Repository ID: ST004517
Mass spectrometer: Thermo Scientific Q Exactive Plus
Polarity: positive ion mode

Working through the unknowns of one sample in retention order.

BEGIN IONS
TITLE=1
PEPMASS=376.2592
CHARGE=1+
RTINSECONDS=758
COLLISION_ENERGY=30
376.2595 100 precursor
89.0233 26 C3H5O3+
57.0705 15 C4H9+
302.1862 11 C17H24N3O2+ (loss of C4H10O)
209.1284 7 C11H17N2O2+
358.2831 7
292.2018 6 C16H26N3O2+ (loss of C5H8O)
334.2583 6
293.1850 6 C16H25N2O3+ (loss of C5H9N)
275.1753 4 C16H23N2O2+
340.2717 4
218.1289 3 C12H16N3O+
104.0705 2 C4H10NO2+
88.0756 2 C4H10NO+
126.0548 2 C6H8NO2+
286.2370 1
242.2478 1
208.1439 1 C11H18N3O+
219.1129 1 C12H15N2O2+
END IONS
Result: Ion C21H34N3O3+, likely [M+H]+ of C21H33N3O3; structure open.
Chance of each structure for C21H33N3O3 [M+H]+: CC(C)(C)C(=O)Nc1cc(NC(=O)C(C)(C)C)cc(NC(=O)C(C)(C)C)c1 0.40; CC(C)(C)C(=O)Nc1cccc(NC(=O)C(C)(C)C)c1NC(=O)C(C)(C)C 0.09; CC(C)(C)C(=O)Nc1ccc(NC(=O)C(C)(C)C)c(NC(=O)C(C)(C)C)c1 0.06; CC(C)CC(=O)Nc1cc(NC(=O)C(C)(C)C)cc(NC(=O)C(C)(C)C)c1 0.03; not listed 0.42

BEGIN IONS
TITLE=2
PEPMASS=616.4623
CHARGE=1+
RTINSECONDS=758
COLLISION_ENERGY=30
59.0497 100 C3H7O+
117.0909 36 C6H13O2+
175.1327 19 C9H19O3+
233.1747 10 C12H25O4+
599.4366 8 C30H63O11+ (loss of NH3)
616.4635 8 precursor
57.0341 7 C3H5O+
89.0597 5 C4H9O2+ (*COC(C)CO)
87.0441 4 C4H7O2+
115.0753 4 C6H11O2+
END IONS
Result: Likely PPG (10), CC(O)COC(C)COC(C)COC(C)COC(C)COC(C)COC(C)COC(C)COC(C)COC(C)CO (C30H62O11, [M+NH4]+). Likely class: Organooxygen compounds.
Chance of each structure for C30H62O11 [M+NH4]+: PPG (10), CC(O)COC(C)COC(C)COC(C)COC(C)COC(C)COC(C)COC(C)COC(C)COC(C)CO 0.80; CC(O)COC(C)COC(C)COC(C)COC(C)COCC(C)OCC(C)OCC(C)OCC(C)OCC(C)O 0.06; not listed 0.14

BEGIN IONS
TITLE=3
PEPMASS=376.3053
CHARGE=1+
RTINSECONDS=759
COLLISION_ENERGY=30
89.0233 100 C3H5O3+
376.3060 76 precursor
334.2586 22 C17H36NO5+ (loss of C3H6)
88.0757 9 C4H10NO+
104.0705 8 C4H10NO2+
57.0705 6 C4H9+
286.2375 6 C16H32NO3+ (loss of C4H10O2)
242.2476 5 C15H32NO+
290.2690 4 C16H36NO3+ (loss of C4H6O2)
END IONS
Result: Best ion formula, uncertain: C20H42NO5+. Another ion of the same compound would help confirm this.
